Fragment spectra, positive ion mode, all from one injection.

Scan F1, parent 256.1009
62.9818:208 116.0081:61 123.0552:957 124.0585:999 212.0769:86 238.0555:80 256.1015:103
Composition C11H15N2O5+; not identified further. The selected precursor is its M+1 isotope peak. CE 30.

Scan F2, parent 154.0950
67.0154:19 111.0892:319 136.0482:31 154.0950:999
Likely formula C5H13N3O ([M+Na]+, ion C5H13N3NaO+). (p = 0.89). CE 30.

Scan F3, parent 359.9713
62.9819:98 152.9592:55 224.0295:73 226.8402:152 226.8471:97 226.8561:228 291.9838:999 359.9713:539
Likely inorganic or metal-containing ion. (p = 0.80). CE 30.

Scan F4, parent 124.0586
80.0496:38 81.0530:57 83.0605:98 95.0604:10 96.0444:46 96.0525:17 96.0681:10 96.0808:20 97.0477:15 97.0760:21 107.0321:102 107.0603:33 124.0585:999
Composition C6H7N2O+; not identified further. The selected precursor is its M+1 isotope peak. CE 30.

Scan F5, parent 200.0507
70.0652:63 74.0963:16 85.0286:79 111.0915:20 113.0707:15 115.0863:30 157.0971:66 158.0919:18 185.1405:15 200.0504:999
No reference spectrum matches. Formula: undetermined. By mass alone: 85.0286 C4H5O2+, 70.0652 C4H8N+. Commonly read as 70.0652 (proline immonium), though other structures fit. CE 30.

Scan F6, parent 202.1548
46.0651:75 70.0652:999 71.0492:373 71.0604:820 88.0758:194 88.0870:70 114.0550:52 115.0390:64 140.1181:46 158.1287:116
Likely formula C9H19N3O2 ([M+H]+, ion C9H20N3O2+). (p = 0.84). CE 30.

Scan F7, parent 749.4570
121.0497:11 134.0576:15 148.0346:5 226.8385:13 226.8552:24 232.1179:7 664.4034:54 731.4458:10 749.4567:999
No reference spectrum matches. Formula: undetermined. Neutral losses: H2O to 731.4458. By mass alone: 121.0497 C4H9O4+. CE 30.

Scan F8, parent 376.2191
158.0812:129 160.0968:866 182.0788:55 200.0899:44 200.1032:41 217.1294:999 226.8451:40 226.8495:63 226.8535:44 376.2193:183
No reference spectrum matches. Formula: undetermined. By mass alone: 160.0968 C7H14NO3+, 158.0812 C7H12NO3+. CE 30.

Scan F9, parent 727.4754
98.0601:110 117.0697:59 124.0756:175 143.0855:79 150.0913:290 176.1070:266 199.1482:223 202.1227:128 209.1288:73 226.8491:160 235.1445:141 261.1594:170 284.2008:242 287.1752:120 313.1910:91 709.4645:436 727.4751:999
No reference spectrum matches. Candidate ion formulas, none certain: C38H67N2O11+, score 0.14. Neutral losses: H2O to 709.4645. By mass alone: 150.0913 C9H12NO+, 143.0855 C11H11+, 124.0756 C7H10NO+, 117.0697 C9H9+, 98.0601 C5H8NO+. CE 30.

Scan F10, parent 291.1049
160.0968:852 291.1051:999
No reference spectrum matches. Formula: undetermined. By mass alone: 160.0968 C7H14NO3+. CE 30.

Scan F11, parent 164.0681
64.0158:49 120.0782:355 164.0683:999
Tentative composition C7H11NNaO2+. This ion alone may not settle the call. (p = 0.76). CE 30.

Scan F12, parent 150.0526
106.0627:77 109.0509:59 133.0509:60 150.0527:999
Tentative composition C6H9NNaO2+. CE 30.

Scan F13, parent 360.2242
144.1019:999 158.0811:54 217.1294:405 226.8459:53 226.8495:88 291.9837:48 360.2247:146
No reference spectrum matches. Formula: undetermined. By mass alone: 158.0811 C7H12NO3+, 144.1019 C7H14NO2+. CE 30.

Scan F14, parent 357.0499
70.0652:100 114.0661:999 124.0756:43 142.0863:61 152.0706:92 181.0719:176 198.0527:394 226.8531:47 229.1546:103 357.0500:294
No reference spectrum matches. Candidate ion formulas, none certain: C12H13N4O7S+, score 0.57. The first would be C12H12N4O7S as [M+H]+. By mass alone: 152.0706 C8H10NO2+, 142.0863 C7H12NO2+, 114.0661 C4H8N3O+, 70.0652 C4H8N+. CE 30.

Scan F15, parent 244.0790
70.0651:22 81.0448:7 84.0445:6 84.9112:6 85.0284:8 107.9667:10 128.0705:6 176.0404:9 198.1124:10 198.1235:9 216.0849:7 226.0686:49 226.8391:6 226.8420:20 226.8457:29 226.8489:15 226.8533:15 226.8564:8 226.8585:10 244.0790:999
Likely formula C8H15NO6 ([M+Na]+, ion C8H15NNaO6+). CE 30.

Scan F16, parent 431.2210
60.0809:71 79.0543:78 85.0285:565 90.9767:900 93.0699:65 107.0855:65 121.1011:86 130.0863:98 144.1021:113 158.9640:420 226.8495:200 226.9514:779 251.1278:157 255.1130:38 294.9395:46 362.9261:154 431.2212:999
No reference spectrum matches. Formula: undetermined. By mass alone: 144.1021 C7H14NO2+, 130.0863 C6H12NO2+, 121.1011 C9H13+, 107.0855 C8H11+, 93.0699 C7H9+, 85.0285 C4H5O2+, 79.0543 C6H7+, 60.0809 C3H10N+. Commonly read as 85.0285 (the acylcarnitine marker), though other structures fit. CE 30.

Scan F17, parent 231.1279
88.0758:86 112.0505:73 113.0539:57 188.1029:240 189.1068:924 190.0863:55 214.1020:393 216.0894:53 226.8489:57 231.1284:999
Composition C8H16N5O3+; not identified further. The selected precursor is its M+1 isotope peak. CE 30.

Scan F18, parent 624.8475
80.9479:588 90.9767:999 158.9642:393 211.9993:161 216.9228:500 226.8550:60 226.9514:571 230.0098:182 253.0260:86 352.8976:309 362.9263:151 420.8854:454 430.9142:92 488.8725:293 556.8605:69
Likely inorganic or metal-containing ion. (p = 0.80). CE 30.

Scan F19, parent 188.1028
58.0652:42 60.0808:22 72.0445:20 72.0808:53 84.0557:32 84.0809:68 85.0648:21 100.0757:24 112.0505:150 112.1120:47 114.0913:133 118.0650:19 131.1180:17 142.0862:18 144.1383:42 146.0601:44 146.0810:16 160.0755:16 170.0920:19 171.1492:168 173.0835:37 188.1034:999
Tentative composition C7H14N3O3+. (p = 0.57). CE 30.

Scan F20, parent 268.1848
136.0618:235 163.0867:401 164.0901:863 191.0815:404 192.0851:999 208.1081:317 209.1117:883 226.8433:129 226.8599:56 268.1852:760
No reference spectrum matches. Formula: undetermined. Neutral losses: C3H9N to 209.1117. CE 30.

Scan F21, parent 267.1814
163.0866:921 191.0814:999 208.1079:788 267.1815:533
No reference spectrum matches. Candidate ion formulas, none certain: C13H23N4O2+, score 0.28. Neutral losses: C3H9N to 208.1079. CE 30.

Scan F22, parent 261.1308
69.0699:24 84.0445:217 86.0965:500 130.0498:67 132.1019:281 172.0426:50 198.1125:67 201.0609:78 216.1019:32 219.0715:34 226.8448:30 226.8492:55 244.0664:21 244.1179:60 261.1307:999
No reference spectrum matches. Formula: undetermined. By mass alone: 132.1019 C6H14NO2+, 86.0965 C5H12N+, 84.0445 C4H6NO+. Commonly read as 86.0965 (leucine or isoleucine immonium), 84.0445 (glutamate or glutamine fragment), though other structures fit. CE 30.
